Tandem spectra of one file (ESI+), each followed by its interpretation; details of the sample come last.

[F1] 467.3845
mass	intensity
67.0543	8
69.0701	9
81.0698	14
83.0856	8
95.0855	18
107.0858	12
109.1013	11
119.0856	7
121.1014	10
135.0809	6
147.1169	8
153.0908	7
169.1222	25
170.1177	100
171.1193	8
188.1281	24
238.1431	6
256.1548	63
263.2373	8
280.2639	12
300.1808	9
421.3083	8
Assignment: Ranked ion formulas (unconfirmed): C27H51N2O4+ (score 0.80, explains 89%). If right, neutral C27H50N2O4, [M+H]+. Assuming C27H51N2O4+: main product ions: 280.2639 C18H34NO+, 263.2373 C18H31O+, 256.1548 C13H22NO4+, 238.1431 C13H20NO3+, 188.1281 C9H18NO3+, 170.1177 C9H16NO2+, 169.1222 C10H17O2+, 153.0908 C9H13O2+, 147.1169 C11H15+, 135.0809 C9H11O+, 121.1014 C9H13+, 119.0856 C9H11+, 109.1013 C8H13+, 107.0858 C8H11+, 95.0855 C7H11+, 83.0856 C6H11+, 81.0698 C6H9+, 69.0701 C5H9+, 67.0543 C5H7+. It comes off at 4.7 min. CE 30.

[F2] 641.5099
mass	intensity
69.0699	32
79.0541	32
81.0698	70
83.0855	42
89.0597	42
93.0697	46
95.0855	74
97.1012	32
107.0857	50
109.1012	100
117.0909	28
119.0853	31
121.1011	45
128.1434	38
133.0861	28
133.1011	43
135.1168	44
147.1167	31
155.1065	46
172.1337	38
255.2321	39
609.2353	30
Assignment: Small ions: 172.1337 C9H18NO2+, 155.1065 C9H15O2+, 147.1167 C11H15+, 135.1168 C10H15+, 133.1011 C10H13+, 133.0861 C6H13O3+, 128.1434 C8H18N+, 121.1011 C9H13+, 119.0853 C9H11+, 117.0909 C6H13O2+, 109.1012 C8H13+, 107.0857 C8H11+, 97.1012 C7H13+, 95.0855 C7H11+, 93.0697 C7H9+, 89.0597 C4H9O2+, 83.0855 C6H11+, 81.0698 C6H9+, 79.0541 C6H7+, 69.0699 C5H9+. It comes off at 4.8 min. CE 30.

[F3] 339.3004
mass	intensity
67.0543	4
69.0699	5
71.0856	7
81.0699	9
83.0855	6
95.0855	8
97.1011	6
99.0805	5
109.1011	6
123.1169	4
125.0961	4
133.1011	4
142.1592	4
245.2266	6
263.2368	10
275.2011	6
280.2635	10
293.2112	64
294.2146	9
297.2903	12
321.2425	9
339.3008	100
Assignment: Composition C20H39N2O2+; not identified further. Another ion of the same compound would help confirm this. The spectrum may be mixed. It comes off at 4.7 min. CE 30.

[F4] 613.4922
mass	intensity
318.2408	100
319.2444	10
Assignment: Tentatively the lipid FA 18:2;O amide (C18H33NO2, [2M+Na]+). Another ion of the same compound would help confirm this. It comes off at 4.5 min. CE 30.
Peak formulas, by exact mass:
- 318.2408: C18H33NNaO2+

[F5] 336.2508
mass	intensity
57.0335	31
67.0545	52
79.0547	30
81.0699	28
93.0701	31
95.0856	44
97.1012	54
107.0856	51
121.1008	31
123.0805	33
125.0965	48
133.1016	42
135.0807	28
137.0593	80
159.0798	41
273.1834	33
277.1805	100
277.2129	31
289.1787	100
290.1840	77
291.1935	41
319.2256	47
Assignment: Precursor loses C2H7N to 291.1935. Small ions: 135.0807 C9H11O+, 133.1016 C10H13+, 125.0965 C8H13O+, 123.0805 C8H11O+, 121.1008 C9H13+, 107.0856 C8H11+, 97.1012 C7H13+, 95.0856 C7H11+, 93.0701 C7H9+, 81.0699 C6H9+, 79.0547 C6H7+, 67.0545 C5H7+, 57.0335 C3H5O+. It comes off at 4.3 min. CE 30.

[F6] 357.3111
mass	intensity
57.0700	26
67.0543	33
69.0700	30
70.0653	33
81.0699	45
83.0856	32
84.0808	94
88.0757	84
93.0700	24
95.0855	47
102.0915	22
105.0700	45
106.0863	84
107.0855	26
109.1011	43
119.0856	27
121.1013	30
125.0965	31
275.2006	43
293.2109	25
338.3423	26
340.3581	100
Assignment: Composition C20H41N2O3+; not identified further. Another ion of the same compound would help confirm this. The spectrum may be mixed. It comes off at 4.6 min. CE 30.
Peak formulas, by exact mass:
- 125.0965: C8H13O+
- 121.1013: C9H13+
- 119.0856: C9H11+
- 109.1011: C8H13+
- 107.0855: C8H11+
- 106.0863: C4H12NO2+
- 105.0700: C8H9+
- 102.0915: C5H12NO+
- 95.0855: C7H11+
- 93.0700: C7H9+
- 88.0757: C4H10NO+
- 84.0808: C5H10N+
- 83.0856: C6H11+
- 81.0699: C6H9+
- 70.0653: C4H8N+
- 69.0700: C5H9+
- 67.0543: C5H7+
- 57.0700: C4H9+

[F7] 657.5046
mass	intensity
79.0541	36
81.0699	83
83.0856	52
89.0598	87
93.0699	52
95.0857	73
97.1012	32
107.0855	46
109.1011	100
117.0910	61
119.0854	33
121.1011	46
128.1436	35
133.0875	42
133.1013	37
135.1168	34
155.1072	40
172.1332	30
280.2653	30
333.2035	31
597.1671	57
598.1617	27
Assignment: Ranked ion formulas (unconfirmed): C36H69N2O8+ (score 0.78, explains 86%). Assuming C36H69N2O8+: fragment formulas: 172.1332 C9H18NO2+, 155.1072 C9H15O2+, 135.1168 C10H15+, 133.1013 C10H13+, 128.1436 C8H18N+, 121.1011 C9H13+, 119.0854 C9H11+, 117.0910 C6H13O2+, 109.1011 C8H13+, 107.0855 C8H11+, 97.1012 C7H13+, 95.0857 C7H11+, 93.0699 C7H9+, 83.0856 C6H11+, 81.0699 C6H9+, 79.0541 C6H7+. It comes off at 4.8 min. CE 30.

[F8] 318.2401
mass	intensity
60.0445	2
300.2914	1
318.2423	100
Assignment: Tentatively the lipid FA 18:2;O amide (C18H33NO2, [M+Na]+). Another ion of the same compound would help confirm this. It comes off at 4.6 min. CE 30.
Peak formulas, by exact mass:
- 318.2423: C18H33NNaO2+ precursor
- 60.0445: C2H6NO+

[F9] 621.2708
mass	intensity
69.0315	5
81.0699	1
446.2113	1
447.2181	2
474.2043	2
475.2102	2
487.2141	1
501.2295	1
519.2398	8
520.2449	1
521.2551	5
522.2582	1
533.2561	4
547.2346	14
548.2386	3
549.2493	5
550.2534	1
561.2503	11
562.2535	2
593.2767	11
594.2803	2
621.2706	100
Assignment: Tentative composition C36H37N4O6+. It comes off at 4.8 min. CE 30.
Peak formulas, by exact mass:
- 621.2706: C36H37N4O6+ precursor
- 593.2767: C35H37N4O5+ (loss of CO)
- 561.2503: C34H33N4O4+ (loss of C2H4O2)
- 549.2493: C33H33N4O4+ (loss of C3H4O2)
- 547.2346: C33H31N4O4+ (loss of C3H6O2)
- 521.2551: C32H33N4O3+
- 519.2398: C32H31N4O3+
- 501.2295: C32H29N4O2+
- 446.2113: C31H28NO2+
- 81.0699: C6H9+

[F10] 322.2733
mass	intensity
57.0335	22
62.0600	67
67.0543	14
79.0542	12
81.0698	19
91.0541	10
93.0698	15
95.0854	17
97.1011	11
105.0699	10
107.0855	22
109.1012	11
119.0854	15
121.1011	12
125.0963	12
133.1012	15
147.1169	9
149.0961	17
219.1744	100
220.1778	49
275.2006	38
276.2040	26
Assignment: Tentative composition C20H36NO2+. The spectrum may be mixed. It comes off at 4.8 min. CE 30.
Peak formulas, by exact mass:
- 219.1744: C15H23O+
- 149.0961: C10H13O+
- 147.1169: C11H15+
- 133.1012: C10H13+
- 125.0963: C8H13O+
- 121.1011: C9H13+
- 119.0854: C9H11+
- 109.1012: C8H13+
- 107.0855: C8H11+
- 105.0699: C8H9+
- 97.1011: C7H13+
- 95.0854: C7H11+
- 93.0698: C7H9+
- 91.0541: C7H7+
- 81.0698: C6H9+
- 79.0542: C6H7+
- 67.0543: C5H7+
- 62.0600: C2H8NO+
- 57.0335: C3H5O+

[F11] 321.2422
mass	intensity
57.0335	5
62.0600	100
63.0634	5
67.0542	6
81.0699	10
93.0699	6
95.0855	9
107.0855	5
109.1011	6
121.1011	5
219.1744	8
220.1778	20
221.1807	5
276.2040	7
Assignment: Composition C20H33O3+; not identified further. A better scan would help confirm this. Much of the strong signal is not assigned to this ion. It comes off at 4.8 min. CE 30.

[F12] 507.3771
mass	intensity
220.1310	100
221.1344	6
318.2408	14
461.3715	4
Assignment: Ranked ion formulas (unconfirmed): C27H52N2NaO5+ (score 0.09, explains 80%). It comes off at 4.5 min. CE 30.

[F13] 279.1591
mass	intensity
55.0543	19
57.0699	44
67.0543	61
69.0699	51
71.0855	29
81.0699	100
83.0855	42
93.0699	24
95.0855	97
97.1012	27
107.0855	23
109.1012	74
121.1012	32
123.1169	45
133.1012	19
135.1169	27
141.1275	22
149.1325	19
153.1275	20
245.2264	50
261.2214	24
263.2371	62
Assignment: Likely formula C16H22O4 ([M+H]+, ion C16H23O4+). The spectrum may be mixed. It comes off at 4.5 min. CE 30.
Possible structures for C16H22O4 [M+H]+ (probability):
- 0.28 Dibutyl phthalate, CCCCOC(=O)c1ccccc1C(=O)OCCCC
- 0.07 Diisobutyl phthalate, CC(C)COC(=O)c1ccccc1C(=O)OCC(C)C
- 0.65 other
Peak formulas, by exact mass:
- 153.1275: C10H17O+
- 149.1325: C11H17+
- 141.1275: C9H17O+
- 135.1169: C10H15+
- 133.1012: C10H13+
- 123.1169: C9H15+
- 121.1012: C9H13+
- 109.1012: C8H13+
- 107.0855: C8H11+
- 97.1012: C7H13+
- 95.0855: C7H11+
- 93.0699: C7H9+
- 83.0855: C6H11+
- 81.0699: C6H9+
- 71.0855: C5H11+
- 69.0699: C5H9+
- 67.0543: C5H7+
- 57.0699: C4H9+
- 55.0543: C4H7+

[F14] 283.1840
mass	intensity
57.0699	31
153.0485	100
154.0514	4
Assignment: Ranked ion formulas (unconfirmed): C15H27N2OS+ (score 0.89, explains 86%). If right, neutral C15H26N2OS, [M+H]+. Assuming C15H27N2OS+: assigned ions: 153.0485 C7H9N2S+, 57.0699 C4H9+. It comes off at 4.5 min. CE 30.

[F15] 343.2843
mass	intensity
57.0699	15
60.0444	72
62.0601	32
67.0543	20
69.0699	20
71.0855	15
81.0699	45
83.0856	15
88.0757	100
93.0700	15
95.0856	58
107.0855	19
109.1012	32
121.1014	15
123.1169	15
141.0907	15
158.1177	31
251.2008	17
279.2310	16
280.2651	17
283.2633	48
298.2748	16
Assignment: Likely formula C20H38O4 ([M+H]+, ion C20H39O4+). It comes off at 4.4 min. CE 30.
Peak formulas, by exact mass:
- 283.2633: C18H35O2+ (loss of C2H4O2)
- 279.2310: C18H31O2+ (loss of C2H8O2)
- 141.0907: C8H13O2+
- 123.1169: C9H15+
- 121.1014: C9H13+
- 109.1012: C8H13+
- 107.0855: C8H11+
- 95.0856: C7H11+
- 93.0700: C7H9+
- 83.0856: C6H11+
- 81.0699: C6H9+
- 71.0855: C5H11+
- 69.0699: C5H9+
- 67.0543: C5H7+
- 57.0699: C4H9+

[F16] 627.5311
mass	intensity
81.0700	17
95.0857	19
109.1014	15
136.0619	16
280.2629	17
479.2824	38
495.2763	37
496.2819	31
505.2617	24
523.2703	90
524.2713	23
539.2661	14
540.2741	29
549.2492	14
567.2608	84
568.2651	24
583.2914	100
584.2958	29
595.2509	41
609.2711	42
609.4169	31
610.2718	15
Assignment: Small ions: 136.0619 C5H6N5+, 109.1014 C8H13+, 95.0857 C7H11+, 81.0700 C6H9+. It comes off at 4.6 min. CE 30.

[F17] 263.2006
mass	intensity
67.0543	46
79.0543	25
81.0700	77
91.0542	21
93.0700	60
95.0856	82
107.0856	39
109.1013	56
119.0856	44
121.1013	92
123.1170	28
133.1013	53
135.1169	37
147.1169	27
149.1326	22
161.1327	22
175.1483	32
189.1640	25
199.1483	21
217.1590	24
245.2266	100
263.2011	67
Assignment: Composition C17H27O2+; not identified further. The spectrum may be mixed. It comes off at 4.3 min. CE 30.
Peak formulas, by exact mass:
- 263.2011: C17H27O2+ precursor
- 217.1590: C15H21O+ (loss of C2H6O)
- 199.1483: C15H19+ (loss of C2H8O2)
- 189.1640: C14H21+ (loss of C3H6O2)
- 175.1483: C13H19+ (loss of C4H8O2)
- 161.1327: C12H17+
- 149.1326: C11H17+
- 147.1169: C11H15+
- 135.1169: C10H15+
- 133.1013: C10H13+
- 123.1170: C9H15+
- 121.1013: C9H13+
- 119.0856: C9H11+
- 109.1013: C8H13+
- 107.0856: C8H11+
- 95.0856: C7H11+
- 93.0700: C7H9+
- 91.0542: C7H7+
- 81.0700: C6H9+
- 79.0543: C6H7+
- 67.0543: C5H7+

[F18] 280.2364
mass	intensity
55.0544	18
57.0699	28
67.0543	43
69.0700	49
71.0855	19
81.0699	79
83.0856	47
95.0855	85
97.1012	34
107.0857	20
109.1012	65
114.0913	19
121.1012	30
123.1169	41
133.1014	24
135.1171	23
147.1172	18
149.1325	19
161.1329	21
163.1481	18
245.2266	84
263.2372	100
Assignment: Small ions: 163.1481 C12H19+, 149.1325 C11H17+, 121.1012 C9H13+, 114.0913 C6H12NO+, 97.1012 C7H13+, 95.0855 C7H11+, 83.0856 C6H11+, 71.0855 C5H11+, 69.0700 C5H9+, 67.0543 C5H7+, 57.0699 C4H9+, 55.0544 C4H7+. The spectrum may be mixed. It comes off at 4.5 min. CE 30.

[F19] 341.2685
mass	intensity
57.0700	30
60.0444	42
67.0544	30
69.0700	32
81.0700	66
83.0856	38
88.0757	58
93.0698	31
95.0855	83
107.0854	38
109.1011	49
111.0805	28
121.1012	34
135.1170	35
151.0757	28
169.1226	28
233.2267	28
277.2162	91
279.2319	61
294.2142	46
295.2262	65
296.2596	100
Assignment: Likely formula C20H36O4 ([M+H]+, ion C20H37O4+). The spectrum may be mixed. It comes off at 4.6 min. CE 30.
Peak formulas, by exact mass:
- 295.2262: C18H31O3+ (loss of C2H6O)
- 279.2319: C18H31O2+ (loss of C2H6O2)
- 277.2162: C18H29O2+ (loss of C2H8O2)
- 233.2267: C17H29+
- 169.1226: C10H17O2+
- 151.0757: C9H11O2+
- 135.1170: C10H15+
- 121.1012: C9H13+
- 111.0805: C7H11O+
- 109.1011: C8H13+
- 107.0854: C8H11+
- 95.0855: C7H11+
- 93.0698: C7H9+
- 83.0856: C6H11+
- 81.0700: C6H9+
- 69.0700: C5H9+
- 67.0544: C5H7+
- 57.0700: C4H9+

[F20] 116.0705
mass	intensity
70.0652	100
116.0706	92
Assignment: Likely formula C5H9NO2 ([M+H]+, ion C5H10NO2+). It comes off at 4.6 min. CE 30.
Possible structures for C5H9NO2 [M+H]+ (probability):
- 0.34 Proline, O=C(O)C1CCCN1
- 0.04 2-amino-3-methylbut-3-enoic acid, C=C(C)C(N)C(=O)O
- 0.03 Allylglycine, C=CCC(N)C(=O)O
- 0.59 other
Peak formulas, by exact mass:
- 116.0706: C5H10NO2+ precursor
- 70.0652: C4H8N+ (loss of CH2O2)

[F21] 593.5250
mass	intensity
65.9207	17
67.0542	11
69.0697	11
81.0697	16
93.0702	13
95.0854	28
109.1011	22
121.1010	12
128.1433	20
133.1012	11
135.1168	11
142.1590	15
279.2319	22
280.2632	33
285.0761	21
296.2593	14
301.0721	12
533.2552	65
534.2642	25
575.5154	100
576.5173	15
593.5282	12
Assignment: Tentative composition C36H69N2O4+. It comes off at 4.5 min. CE 30.
Peak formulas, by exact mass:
- 593.5282: C36H69N2O4+ precursor
- 575.5154: C36H67N2O3+ (loss of H2O)
- 296.2593: C18H34NO2+
- 280.2632: C18H34NO+
- 279.2319: C18H31O2+
- 142.1590: C9H20N+
- 135.1168: C10H15+
- 133.1012: C10H13+
- 128.1433: C8H18N+
- 121.1010: C9H13+
- 109.1011: C8H13+
- 95.0854: C7H11+
- 93.0702: C7H9+
- 81.0697: C6H9+
- 69.0697: C5H9+
- 67.0542: C5H7+

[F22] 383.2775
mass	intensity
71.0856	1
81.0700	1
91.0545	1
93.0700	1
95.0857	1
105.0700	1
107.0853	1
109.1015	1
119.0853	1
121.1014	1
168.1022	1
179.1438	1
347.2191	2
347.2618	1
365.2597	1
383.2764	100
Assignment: Small ions: 168.1022 C9H14NO2+, 121.1014 C9H13+, 119.0853 C9H11+, 109.1015 C8H13+, 107.0853 C8H11+, 105.0700 C8H9+, 95.0857 C7H11+, 93.0700 C7H9+, 91.0545 C7H7+, 81.0700 C6H9+, 71.0856 C5H11+. It comes off at 4.3 min. CE 30.

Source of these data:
Source: Medicago sativa (alfalfa silage)
Instrument: Thermo Orbitrap Exploris 120
Material: alfalfa silage
Method: positive mode
Treatment: no inoculation (water spray control)
Sample: chromatography: Reversed phase; Phenomenex Kinetex HILIC (50 x 2.1 mm, 2.6 μm); factor: No inoculation
Project: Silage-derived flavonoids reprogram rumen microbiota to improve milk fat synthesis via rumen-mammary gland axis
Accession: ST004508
